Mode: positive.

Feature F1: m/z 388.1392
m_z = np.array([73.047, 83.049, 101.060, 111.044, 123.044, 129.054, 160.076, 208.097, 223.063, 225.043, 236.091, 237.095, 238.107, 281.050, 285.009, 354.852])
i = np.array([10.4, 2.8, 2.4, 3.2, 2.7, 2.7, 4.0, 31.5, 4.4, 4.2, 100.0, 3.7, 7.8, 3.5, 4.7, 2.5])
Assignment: Ranked ion formulas (unconfirmed): C20H22NO7+ (score 0.89, explains 69%); C15H27NNaO7S+ (score 0.10, explains 73%). Assuming C20H22NO7+: main product ions: 238.107 C12H16NO4+, 236.091 C12H14NO4+, 208.097 C11H14NO3+. tR 3.2 min.

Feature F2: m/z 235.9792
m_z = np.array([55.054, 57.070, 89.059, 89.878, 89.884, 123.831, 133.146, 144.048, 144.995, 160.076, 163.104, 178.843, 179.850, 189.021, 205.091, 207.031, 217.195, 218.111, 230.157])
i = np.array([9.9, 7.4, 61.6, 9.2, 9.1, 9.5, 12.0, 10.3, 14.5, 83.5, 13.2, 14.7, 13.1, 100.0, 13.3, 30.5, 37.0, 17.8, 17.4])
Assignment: Unknown. tR 3.2 min.

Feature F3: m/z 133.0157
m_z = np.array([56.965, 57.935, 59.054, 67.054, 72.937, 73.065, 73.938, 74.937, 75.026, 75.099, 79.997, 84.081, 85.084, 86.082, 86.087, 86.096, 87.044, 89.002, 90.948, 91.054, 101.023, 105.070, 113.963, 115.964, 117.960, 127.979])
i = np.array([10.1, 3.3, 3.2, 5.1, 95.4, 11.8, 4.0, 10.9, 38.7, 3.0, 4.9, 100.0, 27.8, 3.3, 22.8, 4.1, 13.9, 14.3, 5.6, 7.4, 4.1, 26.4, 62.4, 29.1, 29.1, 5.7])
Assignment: Unassigned. tR 3.2 min.

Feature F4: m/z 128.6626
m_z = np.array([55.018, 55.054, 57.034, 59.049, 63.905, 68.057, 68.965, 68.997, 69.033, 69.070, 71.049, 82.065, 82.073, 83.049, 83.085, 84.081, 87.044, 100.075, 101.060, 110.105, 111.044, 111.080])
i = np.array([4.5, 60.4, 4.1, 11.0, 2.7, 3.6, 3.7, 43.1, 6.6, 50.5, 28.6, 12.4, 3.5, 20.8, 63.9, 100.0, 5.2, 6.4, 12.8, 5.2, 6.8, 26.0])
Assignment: No confident match or formula. tR 3.2 min.

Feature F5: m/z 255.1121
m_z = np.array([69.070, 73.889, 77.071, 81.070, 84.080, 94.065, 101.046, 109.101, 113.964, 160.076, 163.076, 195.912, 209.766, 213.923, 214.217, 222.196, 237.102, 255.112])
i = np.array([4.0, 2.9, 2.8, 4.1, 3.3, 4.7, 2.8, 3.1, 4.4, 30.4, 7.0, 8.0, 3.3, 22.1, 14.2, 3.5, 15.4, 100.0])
assignment = ["C5H9+", "", "", "C6H9+", "C5H10N+", "C6H8N+", "", "", "", "C10H10NO+ (loss of C5H5NO)", "C10H11O2+ (loss of C5H4N2)", "", "", "", "", "", "C15H13N2O+ (loss of H2O)", "C15H15N2O2+ (precursor)"]
Assignment: Ion formula probably C15H15N2O2+. tR 3.2 min.

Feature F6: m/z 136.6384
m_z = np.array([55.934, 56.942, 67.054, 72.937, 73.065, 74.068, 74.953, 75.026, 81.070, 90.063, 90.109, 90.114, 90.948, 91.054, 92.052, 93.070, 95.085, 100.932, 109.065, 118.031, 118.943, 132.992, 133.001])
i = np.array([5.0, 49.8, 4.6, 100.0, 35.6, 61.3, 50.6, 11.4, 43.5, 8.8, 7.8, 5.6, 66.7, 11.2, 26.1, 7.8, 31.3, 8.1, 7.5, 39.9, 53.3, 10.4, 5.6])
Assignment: Unassigned. tR 3.3 min.

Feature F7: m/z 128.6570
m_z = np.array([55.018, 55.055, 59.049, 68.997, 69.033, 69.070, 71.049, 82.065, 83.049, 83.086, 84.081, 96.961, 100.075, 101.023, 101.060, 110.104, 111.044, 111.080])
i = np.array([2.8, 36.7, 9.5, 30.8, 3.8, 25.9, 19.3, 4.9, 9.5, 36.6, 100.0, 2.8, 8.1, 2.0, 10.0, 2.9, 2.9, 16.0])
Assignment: Unassigned. tR 3.3 min.

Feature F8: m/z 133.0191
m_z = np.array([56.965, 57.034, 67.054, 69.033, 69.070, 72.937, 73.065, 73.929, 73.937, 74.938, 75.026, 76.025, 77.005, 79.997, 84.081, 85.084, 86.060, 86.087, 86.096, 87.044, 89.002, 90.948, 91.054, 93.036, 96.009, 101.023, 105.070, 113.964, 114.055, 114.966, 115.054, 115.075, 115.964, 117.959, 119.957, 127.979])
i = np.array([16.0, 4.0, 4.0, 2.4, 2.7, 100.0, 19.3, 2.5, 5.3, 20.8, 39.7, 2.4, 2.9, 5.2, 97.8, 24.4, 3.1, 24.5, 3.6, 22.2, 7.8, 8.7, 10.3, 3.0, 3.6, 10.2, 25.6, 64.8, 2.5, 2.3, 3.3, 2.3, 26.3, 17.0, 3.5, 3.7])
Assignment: Small ions: 87.044 C4H7O2+. tR 3.2 min.

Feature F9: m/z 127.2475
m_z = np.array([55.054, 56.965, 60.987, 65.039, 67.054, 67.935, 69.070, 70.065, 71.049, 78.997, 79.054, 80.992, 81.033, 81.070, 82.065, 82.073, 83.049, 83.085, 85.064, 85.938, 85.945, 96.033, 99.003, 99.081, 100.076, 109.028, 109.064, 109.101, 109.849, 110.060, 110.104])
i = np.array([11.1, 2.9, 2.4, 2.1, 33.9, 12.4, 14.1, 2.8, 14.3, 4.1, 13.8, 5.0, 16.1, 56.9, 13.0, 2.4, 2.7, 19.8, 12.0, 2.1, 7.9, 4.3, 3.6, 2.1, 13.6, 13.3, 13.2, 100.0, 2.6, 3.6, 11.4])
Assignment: Not annotated. tR 3.2 min.

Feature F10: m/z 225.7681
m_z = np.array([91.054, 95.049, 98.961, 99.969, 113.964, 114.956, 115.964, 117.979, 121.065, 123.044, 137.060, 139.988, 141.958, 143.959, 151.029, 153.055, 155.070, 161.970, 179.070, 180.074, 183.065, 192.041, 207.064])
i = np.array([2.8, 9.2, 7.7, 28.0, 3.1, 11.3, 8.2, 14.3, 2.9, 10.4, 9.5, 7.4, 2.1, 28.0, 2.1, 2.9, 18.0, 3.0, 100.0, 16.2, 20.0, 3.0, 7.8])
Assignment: Unknown. tR 3.2 min.

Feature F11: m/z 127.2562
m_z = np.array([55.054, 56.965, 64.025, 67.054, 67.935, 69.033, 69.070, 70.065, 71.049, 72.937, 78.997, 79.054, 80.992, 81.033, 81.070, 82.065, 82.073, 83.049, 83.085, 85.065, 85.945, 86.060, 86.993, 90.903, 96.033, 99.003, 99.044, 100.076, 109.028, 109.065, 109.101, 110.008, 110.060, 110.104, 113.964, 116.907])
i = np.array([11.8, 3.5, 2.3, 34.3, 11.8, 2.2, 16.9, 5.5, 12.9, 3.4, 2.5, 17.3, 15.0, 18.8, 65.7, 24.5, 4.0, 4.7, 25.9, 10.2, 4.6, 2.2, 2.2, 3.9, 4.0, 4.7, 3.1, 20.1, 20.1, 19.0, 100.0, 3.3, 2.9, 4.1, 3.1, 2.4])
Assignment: No annotation. tR 3.2 min.

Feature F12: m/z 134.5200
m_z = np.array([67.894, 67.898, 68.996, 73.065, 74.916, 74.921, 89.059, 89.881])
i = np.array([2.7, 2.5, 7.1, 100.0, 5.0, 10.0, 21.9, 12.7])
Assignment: No annotation. tR 3.3 min.

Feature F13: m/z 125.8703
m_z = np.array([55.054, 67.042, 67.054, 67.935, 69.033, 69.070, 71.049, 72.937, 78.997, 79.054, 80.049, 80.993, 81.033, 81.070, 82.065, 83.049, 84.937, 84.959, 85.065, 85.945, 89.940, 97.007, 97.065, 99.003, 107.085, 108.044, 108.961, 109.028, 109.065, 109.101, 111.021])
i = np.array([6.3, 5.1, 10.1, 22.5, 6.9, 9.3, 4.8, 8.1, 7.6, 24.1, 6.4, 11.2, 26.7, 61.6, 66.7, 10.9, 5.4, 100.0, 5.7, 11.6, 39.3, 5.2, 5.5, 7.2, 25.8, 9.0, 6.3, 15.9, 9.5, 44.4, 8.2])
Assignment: No annotation. tR 3.2 min.

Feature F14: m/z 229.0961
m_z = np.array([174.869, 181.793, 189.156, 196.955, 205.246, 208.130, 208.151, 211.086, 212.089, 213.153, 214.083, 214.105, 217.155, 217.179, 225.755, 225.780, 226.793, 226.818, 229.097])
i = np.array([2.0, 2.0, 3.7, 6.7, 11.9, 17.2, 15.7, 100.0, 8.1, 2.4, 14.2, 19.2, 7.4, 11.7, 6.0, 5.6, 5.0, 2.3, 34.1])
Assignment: Neutral losses: H2O to 211.086. Ranked ion formulas (unconfirmed): C13H13N2O2+ (score 0.72, explains 17%). tR 3.3 min.

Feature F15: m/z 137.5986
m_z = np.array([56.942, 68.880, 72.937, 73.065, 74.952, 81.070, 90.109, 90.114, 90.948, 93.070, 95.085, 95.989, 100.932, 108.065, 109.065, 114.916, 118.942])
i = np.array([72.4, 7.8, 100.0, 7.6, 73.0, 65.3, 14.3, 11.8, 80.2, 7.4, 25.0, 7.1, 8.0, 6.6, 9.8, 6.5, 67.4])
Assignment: Unassigned. tR 3.3 min.

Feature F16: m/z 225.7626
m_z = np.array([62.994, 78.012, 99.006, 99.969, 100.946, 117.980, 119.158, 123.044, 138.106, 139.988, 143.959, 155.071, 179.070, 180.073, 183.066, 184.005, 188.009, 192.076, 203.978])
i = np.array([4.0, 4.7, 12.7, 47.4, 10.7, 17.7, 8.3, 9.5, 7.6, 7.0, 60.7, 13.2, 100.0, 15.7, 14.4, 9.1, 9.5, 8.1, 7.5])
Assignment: No annotation. tR 3.3 min.

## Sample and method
Organisms in the study include: Aspergillaceae sp., Meruliaceae sp.
MS platform: Q Exactive Plus
Sample metadata: material: unwetted wood shavings; extract: 50/50 methanol/water
Project: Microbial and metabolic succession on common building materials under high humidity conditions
